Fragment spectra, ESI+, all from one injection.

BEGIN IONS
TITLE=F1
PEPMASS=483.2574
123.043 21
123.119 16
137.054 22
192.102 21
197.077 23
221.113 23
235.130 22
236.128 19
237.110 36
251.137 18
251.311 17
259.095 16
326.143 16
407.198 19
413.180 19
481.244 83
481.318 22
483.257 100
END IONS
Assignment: No formula scored well. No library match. It comes off at 813 s.

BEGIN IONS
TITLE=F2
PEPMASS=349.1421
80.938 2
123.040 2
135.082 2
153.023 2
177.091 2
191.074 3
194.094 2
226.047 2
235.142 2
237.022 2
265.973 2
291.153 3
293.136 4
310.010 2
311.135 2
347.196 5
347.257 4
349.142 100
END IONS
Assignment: The ion is C20H22NaO4+. Another ion of the same compound would help confirm this. It comes off at 814 s.

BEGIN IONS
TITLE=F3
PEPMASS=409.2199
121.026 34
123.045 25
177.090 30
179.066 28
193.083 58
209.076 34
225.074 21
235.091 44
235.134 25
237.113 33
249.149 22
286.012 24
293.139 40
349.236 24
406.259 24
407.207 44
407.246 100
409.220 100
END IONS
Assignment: Tentative composition C20H34NaO7+. It comes off at 814 s.

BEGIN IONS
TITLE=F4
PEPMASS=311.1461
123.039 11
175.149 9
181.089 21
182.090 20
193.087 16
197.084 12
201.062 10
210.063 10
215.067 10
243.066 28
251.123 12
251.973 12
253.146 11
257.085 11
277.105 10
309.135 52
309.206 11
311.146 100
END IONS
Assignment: Tentative composition C14H24NaO6+. This scan alone may not settle the call. It comes off at 815 s.

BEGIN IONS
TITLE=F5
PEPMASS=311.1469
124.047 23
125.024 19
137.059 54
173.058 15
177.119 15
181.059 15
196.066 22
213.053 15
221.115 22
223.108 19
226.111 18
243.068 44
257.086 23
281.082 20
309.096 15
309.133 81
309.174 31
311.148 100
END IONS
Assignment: No formula scored well. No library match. It comes off at 816 s.

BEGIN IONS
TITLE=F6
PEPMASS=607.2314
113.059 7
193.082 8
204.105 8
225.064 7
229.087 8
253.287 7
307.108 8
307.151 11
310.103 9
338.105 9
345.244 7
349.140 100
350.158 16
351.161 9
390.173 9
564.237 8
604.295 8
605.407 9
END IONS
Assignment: Candidate ion formulas, none certain: C29H39N2O10S+, score 0.11. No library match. It comes off at 816 s.

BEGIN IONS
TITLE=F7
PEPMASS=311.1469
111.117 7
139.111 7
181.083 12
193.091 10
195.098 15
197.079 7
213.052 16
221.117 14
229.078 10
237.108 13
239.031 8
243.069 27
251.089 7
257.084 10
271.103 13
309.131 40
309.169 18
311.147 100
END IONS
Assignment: Tentative composition C14H24NaO6+. It comes off at 817 s.

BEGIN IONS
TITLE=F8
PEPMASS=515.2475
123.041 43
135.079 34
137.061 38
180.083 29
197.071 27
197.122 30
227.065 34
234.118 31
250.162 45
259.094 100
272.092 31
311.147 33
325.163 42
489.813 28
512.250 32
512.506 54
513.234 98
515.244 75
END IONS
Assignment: Tentative composition C21H35N6O9+. This spectrum alone may not be enough to confirm it. Confidence 0.55. It comes off at 819 s.
Fragment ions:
515.244: precursor
325.163: C13H21N6O4+
259.094: C11H11N6O2+
197.071: C12H9N2O+
135.079: C7H9N3+•

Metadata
Organism or sample type: Citrus sinensis
Instrument: maXis 4G
Preparation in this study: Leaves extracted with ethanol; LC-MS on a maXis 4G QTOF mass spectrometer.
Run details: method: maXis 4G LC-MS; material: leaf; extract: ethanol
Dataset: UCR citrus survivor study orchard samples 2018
